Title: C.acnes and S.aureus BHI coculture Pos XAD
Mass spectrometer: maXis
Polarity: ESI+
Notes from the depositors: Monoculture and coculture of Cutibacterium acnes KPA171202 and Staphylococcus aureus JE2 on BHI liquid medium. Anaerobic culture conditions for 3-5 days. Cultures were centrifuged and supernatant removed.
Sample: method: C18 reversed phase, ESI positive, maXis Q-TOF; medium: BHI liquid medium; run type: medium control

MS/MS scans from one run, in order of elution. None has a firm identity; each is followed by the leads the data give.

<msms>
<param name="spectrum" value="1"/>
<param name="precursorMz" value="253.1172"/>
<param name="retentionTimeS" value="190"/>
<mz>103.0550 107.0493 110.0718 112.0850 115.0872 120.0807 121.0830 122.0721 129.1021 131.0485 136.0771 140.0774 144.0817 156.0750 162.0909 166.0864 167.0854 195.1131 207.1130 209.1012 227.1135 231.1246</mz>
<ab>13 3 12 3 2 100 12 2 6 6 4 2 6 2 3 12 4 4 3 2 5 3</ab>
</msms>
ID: [M+H]+ of C12H16N2O4; a weak lead is Ser-phe, NC(CO)C(=O)NC(Cc1ccccc1)C(=O)O or something close to it. Likely class: Carboxylic acids and derivatives.
Chance of each structure for C12H16N2O4 [M+H]+: Ser-phe, NC(CO)C(=O)NC(Cc1ccccc1)C(=O)O (0.64) | none of these (0.36)
Annotated peaks: 195.1131 C10H15N2O2+ loss of C2H2O2 | 166.0864 C9H12NO2+ loss of C3H5NO2 | 131.0485 C9H7O+ | 129.1021 C6H13N2O+

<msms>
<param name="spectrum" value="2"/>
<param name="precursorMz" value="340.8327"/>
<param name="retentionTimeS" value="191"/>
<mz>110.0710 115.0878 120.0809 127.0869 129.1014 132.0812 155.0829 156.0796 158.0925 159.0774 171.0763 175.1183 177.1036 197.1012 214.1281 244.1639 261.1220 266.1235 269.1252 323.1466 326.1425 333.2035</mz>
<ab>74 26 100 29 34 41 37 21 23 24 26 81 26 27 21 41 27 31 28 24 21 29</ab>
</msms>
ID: Fragments with one fitting formula: 132.0812 C9H10N+, 127.0869 C6H11N2O+.

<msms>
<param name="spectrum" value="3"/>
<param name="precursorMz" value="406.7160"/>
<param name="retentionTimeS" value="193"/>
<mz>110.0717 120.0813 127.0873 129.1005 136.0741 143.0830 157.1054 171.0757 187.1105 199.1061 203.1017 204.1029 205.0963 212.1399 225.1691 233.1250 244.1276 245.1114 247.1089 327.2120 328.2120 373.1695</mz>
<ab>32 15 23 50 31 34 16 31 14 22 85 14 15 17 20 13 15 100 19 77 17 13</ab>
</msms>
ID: Fragments with one fitting formula: 171.0757 C7H11N2O3+.

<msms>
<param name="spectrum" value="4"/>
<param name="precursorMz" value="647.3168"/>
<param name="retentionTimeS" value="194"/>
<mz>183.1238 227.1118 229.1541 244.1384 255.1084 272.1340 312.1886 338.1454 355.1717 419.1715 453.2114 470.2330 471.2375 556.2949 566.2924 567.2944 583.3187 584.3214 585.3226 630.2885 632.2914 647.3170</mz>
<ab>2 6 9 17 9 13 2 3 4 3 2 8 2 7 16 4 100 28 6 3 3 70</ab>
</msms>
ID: Tentative composition C26H47N8O9S+.
Annotated peaks: 647.3170 precursor | 556.2949 C25H42N5O9+ loss of CH5N3S | 229.1541 C11H21N2O3+

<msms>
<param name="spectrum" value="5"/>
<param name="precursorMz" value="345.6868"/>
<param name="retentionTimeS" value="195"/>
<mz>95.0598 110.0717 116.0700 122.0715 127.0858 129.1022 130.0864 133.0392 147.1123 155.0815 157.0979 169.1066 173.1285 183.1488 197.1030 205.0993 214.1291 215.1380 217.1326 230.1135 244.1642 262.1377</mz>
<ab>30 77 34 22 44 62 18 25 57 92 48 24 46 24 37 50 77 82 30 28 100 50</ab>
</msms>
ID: Fragments with one fitting formula: 130.0864 C6H12NO2+, 129.1022 C6H13N2O+, 116.0700 C5H10NO2+, 95.0598 C5H7N2+.

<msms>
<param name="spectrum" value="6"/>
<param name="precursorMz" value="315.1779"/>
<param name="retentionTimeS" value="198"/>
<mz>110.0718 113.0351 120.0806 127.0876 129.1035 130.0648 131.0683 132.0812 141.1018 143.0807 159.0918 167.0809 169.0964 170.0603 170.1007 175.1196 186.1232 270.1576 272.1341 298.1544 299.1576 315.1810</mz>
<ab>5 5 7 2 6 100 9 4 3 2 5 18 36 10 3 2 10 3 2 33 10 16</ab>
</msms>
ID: C17H23N4O2+; most likely C17H22N4O2 as [M+H]+. No structure assigned.
Annotated peaks: 315.1810 precursor | 298.1544 C17H20N3O2+ loss of NH3 | 186.1232 C8H16N3O2+ | 170.0603 C11H8NO+ | 169.0964 C8H13N2O2+ | 167.0809 C8H11N2O2+ | 159.0918 C10H11N2+ | 132.0812 C9H10N+ | 130.0648 C9H8N+ | 113.0351 C4H5N2O2+ | 110.0718 C5H8N3+

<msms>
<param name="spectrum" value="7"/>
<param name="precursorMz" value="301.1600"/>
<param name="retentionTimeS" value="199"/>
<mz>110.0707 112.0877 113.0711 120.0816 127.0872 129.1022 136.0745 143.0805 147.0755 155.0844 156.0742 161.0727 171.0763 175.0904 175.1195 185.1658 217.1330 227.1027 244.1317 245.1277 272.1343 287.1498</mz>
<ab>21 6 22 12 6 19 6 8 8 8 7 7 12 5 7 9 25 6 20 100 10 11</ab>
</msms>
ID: Fragments with one fitting formula: 155.0844 C12H11+, 113.0711 C5H9N2O+, 110.0707 C5H8N3+. Possible markers: 110.0707 (histidine immonium).

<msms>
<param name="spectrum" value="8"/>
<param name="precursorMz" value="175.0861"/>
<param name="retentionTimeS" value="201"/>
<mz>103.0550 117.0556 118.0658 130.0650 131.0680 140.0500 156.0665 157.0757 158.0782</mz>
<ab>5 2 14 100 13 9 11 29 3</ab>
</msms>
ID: Tentative composition C10H11N2O+. This spectrum alone may not be enough to confirm it.
Chance of each structure for C10H10N2O [M+H]+: 2-amino-1-(1H-indol-3-yl)ethanone, NCC(=O)c1c[nH]c2ccccc12 (0.11) | none of these (0.89)
Annotated peaks: 157.0757 C10H9N2+ loss of H2O | 130.0650 C9H8N+ loss of CH3NO
